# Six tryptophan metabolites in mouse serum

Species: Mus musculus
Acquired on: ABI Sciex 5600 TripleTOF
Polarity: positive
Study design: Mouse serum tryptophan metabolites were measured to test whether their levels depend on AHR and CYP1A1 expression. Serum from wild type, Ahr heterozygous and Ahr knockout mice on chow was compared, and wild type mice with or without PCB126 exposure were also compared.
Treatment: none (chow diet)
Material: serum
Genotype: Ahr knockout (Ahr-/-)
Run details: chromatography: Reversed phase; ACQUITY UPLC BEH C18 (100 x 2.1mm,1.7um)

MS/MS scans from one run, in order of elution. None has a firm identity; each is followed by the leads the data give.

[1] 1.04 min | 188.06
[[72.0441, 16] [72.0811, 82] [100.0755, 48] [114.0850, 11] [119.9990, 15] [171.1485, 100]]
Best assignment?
Reads as inorganic or metal-containing ion. A better scan would help confirm this.

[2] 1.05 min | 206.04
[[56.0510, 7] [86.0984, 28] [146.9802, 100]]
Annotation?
Reads as inorganic or metal-containing ion. A better scan would help confirm this.

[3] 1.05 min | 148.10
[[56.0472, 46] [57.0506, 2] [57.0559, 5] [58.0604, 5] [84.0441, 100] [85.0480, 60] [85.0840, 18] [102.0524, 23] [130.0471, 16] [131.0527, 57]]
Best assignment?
Reads as inorganic or metal-containing ion. A better scan would help confirm this.

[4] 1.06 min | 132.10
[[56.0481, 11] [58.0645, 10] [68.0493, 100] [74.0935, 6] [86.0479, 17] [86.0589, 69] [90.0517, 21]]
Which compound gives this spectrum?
No confident formula. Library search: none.

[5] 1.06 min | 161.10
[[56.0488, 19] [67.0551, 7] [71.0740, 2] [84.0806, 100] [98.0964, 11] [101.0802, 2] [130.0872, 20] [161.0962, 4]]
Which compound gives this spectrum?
Reads as inorganic or metal-containing ion. A better scan would help confirm this.

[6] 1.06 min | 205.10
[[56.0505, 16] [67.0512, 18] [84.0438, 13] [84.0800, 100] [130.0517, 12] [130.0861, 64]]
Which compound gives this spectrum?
Reads as inorganic or metal-containing ion. A better scan would help confirm this.

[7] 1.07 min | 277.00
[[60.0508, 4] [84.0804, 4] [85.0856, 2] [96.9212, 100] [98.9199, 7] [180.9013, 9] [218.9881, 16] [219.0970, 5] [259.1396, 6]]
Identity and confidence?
Reads as inorganic or metal-containing ion. A better scan would help confirm this.

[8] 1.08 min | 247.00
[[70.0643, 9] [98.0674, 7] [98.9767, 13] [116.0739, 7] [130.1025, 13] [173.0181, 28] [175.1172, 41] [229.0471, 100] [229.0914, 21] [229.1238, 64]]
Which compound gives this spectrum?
Reads as inorganic or metal-containing ion. A better scan would help confirm this.
